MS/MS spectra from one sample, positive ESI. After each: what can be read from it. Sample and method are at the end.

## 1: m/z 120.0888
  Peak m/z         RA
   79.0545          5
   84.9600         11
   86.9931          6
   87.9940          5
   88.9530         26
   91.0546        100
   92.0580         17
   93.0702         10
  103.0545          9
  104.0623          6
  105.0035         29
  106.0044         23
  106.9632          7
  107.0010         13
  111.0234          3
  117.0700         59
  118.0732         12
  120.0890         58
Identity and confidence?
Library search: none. No confident formula. It comes off at 1221 s.

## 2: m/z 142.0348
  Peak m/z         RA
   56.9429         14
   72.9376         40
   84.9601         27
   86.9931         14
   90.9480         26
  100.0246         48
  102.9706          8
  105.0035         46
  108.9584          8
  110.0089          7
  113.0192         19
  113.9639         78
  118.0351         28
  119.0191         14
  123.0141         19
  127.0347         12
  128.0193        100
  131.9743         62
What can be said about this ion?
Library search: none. No confident formula. Losses from the precursor: C2H2O to 100.0246. It comes off at 1222 s.

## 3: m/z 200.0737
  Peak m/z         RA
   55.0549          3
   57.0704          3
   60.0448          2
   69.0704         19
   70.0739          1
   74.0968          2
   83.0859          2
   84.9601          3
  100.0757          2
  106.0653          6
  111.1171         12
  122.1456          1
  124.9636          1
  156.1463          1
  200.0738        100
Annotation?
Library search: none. No confident formula. By mass alone: 106.0653 C7H8N+, 100.0757 C5H10NO+, 83.0859 C6H11+, 74.0968 C4H12N+, 69.0704 C5H9+, 60.0448 C2H6NO+, 57.0704 C4H9+, 55.0549 C4H7+. It comes off at 1222 s.

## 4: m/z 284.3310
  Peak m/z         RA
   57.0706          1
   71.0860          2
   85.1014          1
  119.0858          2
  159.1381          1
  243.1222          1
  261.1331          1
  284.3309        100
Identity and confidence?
Best ion formula, uncertain: C19H42N+. It comes off at 1223 s.

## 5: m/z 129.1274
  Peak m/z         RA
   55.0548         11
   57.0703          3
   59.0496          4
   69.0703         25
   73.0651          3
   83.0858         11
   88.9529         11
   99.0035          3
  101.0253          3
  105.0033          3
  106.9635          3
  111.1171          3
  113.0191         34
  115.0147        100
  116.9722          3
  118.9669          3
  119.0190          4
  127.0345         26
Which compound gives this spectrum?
Likely formula C8H16O ([M+H]+, ion C8H17O+). Some main peaks are unassigned, so the spectrum may be mixed. It comes off at 1224 s.

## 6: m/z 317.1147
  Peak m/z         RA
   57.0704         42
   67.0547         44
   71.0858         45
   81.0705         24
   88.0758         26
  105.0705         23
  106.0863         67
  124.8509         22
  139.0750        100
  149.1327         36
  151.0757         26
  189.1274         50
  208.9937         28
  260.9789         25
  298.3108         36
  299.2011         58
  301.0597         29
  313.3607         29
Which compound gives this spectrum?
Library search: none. No confident formula. By mass alone: 149.1327 C11H17+, 106.0863 C4H12NO2+, 105.0705 C8H9+, 88.0758 C4H10NO+, 81.0705 C6H9+, 71.0858 C5H11+, 67.0547 C5H7+, 57.0704 C4H9+. It comes off at 1225 s.

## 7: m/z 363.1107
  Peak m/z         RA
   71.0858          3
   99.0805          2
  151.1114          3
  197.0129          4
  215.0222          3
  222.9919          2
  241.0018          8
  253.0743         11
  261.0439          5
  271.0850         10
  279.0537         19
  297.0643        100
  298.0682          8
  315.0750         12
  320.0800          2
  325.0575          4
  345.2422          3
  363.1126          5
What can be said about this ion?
Likely metal adduct ion. It comes off at 1226 s.

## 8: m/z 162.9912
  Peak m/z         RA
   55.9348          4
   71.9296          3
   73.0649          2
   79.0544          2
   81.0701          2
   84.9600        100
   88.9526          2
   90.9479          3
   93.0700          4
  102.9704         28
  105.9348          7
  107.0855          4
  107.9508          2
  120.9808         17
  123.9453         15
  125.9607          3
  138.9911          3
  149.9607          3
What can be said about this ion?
Likely inorganic or metal-containing ion. It comes off at 1226 s.

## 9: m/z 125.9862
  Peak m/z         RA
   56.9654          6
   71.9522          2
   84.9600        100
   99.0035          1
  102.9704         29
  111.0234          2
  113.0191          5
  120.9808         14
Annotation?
Probably not a sample metabolite as such: calcium adduct ion, CaC3H4NO2+. It comes off at 1227 s.

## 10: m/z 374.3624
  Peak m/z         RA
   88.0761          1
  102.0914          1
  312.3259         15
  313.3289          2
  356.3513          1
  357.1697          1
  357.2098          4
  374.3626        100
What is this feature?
Tentatively 2-[hexadecyl-[2-(2-hydroxyethoxy)ethyl]amino]ethanol, CCCCCCCCCCCCCCCCN(CCO)CCOCCO or a related isomer (C22H47NO3, [M+H]+). It comes off at 1227 s.
Peaks: 88.0761 = C4H10NO+; 102.0914 = C5H12NO+; 312.3259 = C20H42NO+; 374.3626 = precursor
Structure candidates for C22H47NO3 [M+H]+, most likely first: 2-[hexadecyl-[2-(2-hydroxyethoxy)ethyl]amino]ethanol, CCCCCCCCCCCCCCCCN(CCO)CCOCCO 0.68; not listed 0.32

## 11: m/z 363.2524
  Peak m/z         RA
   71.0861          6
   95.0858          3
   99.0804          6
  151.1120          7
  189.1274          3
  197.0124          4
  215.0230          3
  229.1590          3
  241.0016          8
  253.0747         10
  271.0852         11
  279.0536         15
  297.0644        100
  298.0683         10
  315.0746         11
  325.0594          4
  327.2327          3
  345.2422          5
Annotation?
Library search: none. No confident formula. By mass alone: 151.1120 C10H15O+, 99.0804 C6H11O+, 71.0861 C5H11+. It comes off at 1228 s.

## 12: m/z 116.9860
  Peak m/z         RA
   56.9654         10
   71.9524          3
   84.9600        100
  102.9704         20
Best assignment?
Likely inorganic or metal-containing ion. It comes off at 1228 s.

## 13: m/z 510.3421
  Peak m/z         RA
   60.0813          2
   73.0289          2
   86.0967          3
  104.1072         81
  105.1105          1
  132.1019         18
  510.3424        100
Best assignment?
[M+H]+ of C28H47NO7; probably LDGCC 18:4, CCC=CCC=CCC=CCC=CCCCCC(=O)OCC(O)COC(OCC[N+](C)(C)C)C(=O)[O-] or a near isomer. It comes off at 1228 s.
Peaks: 104.1072 = C5H14NO+; 132.1019 = C6H14NO2+; 510.3424 = precursor
Structure candidates for C28H47NO7 [M+H]+, most likely first: LDGCC 18:4, CCC=CCC=CCC=CCC=CCCCCC(=O)OCC(O)COC(OCC[N+](C)(C)C)C(=O)[O-] 0.78; not listed 0.22

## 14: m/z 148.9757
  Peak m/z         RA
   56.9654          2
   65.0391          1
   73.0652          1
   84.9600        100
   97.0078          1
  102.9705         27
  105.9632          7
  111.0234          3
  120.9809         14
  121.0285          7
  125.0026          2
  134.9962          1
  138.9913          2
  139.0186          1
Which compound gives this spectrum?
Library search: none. No confident formula. Losses from the precursor: CO to 120.9809, CH2O2 to 102.9705, CH2O2 + H2O to 84.9600. It comes off at 1229 s.

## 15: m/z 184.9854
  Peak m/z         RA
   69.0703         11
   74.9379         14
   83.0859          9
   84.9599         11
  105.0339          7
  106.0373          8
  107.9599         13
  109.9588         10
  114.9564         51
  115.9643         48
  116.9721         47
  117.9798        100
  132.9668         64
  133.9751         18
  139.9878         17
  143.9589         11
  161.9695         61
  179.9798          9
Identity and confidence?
Likely inorganic or metal-containing ion. It comes off at 1229 s.

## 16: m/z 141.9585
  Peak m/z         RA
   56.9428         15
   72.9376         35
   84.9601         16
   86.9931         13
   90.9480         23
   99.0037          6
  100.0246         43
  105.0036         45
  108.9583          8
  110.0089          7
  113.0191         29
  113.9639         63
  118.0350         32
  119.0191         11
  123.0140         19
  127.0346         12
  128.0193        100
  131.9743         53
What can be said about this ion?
Probably not a sample metabolite as such: iron adduct ion, FeC3H4NO2+. It comes off at 1229 s.

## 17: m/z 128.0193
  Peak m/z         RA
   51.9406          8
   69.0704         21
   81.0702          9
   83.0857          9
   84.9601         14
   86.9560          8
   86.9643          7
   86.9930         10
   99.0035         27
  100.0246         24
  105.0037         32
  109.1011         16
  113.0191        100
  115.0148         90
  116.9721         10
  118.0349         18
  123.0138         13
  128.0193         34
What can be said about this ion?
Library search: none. No confident formula. Losses from the precursor: CO to 100.0246. It comes off at 1230 s.

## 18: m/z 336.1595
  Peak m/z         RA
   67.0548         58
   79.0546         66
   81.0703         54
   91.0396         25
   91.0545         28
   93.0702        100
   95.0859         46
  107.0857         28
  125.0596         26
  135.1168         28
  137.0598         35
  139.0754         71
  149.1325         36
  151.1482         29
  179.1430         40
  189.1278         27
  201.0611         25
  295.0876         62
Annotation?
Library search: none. Ranked ion formulas (unconfirmed): C21H22NO3+ (score 0.86, explains 90%). Assuming C21H22NO3+: fragment formulas: 189.1278 C13H17O+, 149.1325 C11H17+, 139.0754 C8H11O2+, 137.0598 C8H9O2+, 135.1168 C10H15+, 125.0596 C7H9O2+, 107.0857 C8H11+, 95.0859 C7H11+, 93.0702 C7H9+, 91.0545 C7H7+, 91.0396 C3H7O3+, 81.0703 C6H9+, 79.0546 C6H7+, 67.0548 C5H7+. It comes off at 1230 s.

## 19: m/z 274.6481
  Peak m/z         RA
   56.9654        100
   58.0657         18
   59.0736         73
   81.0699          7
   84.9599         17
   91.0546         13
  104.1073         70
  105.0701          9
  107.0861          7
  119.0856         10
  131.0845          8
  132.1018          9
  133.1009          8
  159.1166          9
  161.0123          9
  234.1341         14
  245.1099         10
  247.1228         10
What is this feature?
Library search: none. No confident formula. By mass alone: 58.0657 C3H8N+. It comes off at 1230 s.

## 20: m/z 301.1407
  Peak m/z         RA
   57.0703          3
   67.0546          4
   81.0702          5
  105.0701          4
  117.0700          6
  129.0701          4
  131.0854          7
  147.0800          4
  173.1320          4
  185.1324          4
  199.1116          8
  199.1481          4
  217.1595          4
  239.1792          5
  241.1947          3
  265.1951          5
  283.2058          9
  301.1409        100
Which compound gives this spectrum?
Best ion formula, uncertain: C16H22NaO4+. A better scan would help confirm this. It comes off at 1232 s.
Peaks: 57.0703 = C4H9+; 67.0546 = C5H7+; 81.0702 = C6H9+; 105.0701 = C8H9+; 117.0700 = C9H9+; 129.0701 = C10H9+; 131.0854 = C10H11+; 147.0800 = C10H11O+; 173.1320 = C13H17+; 185.1324 = C14H17+; 199.1116 = C14H15O+; 199.1481 = C15H19+; 217.1595 = C15H21O+; 301.1409 = precursor

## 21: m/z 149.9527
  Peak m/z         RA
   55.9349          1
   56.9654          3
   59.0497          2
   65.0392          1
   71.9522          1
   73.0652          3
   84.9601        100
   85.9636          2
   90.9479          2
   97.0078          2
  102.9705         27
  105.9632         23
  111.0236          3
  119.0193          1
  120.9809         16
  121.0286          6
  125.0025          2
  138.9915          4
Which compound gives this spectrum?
Likely inorganic or metal-containing ion. It comes off at 1232 s.

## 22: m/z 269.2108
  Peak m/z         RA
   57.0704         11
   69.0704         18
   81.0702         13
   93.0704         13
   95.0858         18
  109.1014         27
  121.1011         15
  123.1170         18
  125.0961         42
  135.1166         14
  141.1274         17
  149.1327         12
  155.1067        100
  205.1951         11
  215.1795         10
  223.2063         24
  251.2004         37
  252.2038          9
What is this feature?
Tentatively the lipid FA 16:2;O (C16H28O3, [M+H]+). It comes off at 1232 s.
Peaks: 57.0704 = C4H9+; 69.0704 = C5H9+; 81.0702 = C6H9+; 93.0704 = C7H9+; 95.0858 = C7H11+; 109.1014 = C8H13+; 121.1011 = C9H13+; 123.1170 = C9H15+; 125.0961 = C8H13O+; 135.1166 = C10H15+; 141.1274 = C9H17O+; 149.1327 = C11H17+; 155.1067 = C9H15O2+; 205.1951 = C15H25+; 215.1795 = C16H23+; 223.2063 = C15H27O+; 251.2004 = C16H27O2+

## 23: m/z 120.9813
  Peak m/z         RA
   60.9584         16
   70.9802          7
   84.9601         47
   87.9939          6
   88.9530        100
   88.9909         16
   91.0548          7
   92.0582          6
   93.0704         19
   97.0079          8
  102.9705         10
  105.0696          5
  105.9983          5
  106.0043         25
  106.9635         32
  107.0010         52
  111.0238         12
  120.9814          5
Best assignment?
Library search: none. No confident formula. Losses from the precursor: 2 H2O to 84.9601. It comes off at 1233 s.

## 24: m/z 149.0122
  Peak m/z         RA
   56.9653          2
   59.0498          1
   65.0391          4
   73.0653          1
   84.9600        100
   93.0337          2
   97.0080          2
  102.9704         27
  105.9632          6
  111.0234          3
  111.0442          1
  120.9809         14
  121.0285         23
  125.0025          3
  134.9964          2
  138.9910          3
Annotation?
Probably not a sample metabolite as such: calcium adduct ion, CaC3H9O4+. It comes off at 1235 s.

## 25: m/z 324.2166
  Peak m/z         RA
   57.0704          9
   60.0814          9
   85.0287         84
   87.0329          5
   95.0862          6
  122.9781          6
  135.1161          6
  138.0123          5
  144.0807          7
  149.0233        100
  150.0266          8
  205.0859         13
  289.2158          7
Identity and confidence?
Likely formula C18H26O4 ([M+NH4]+, ion C18H30NO4+). It comes off at 1235 s.
Peaks: 57.0704 = C4H9+; 85.0287 = C4H5O2+; 95.0862 = C7H11+; 135.1161 = C10H15+; 149.0233 = C8H5O3+
Structure candidates for C18H26O4 [M+NH4]+, most likely first: Dipentyl phthalate, CCCCCOC(=O)c1ccccc1C(=O)OCCCCC 0.30; not listed 0.70

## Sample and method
Species: Pavona decussata
Mass spectrometer: ThermoTM Q-ExactiveTM mass spectrometer
Preparation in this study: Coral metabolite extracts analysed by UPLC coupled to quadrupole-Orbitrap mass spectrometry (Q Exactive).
Sample: material: coral
Project: Metabolomics of thermal stress-induced coral blenching
Accession: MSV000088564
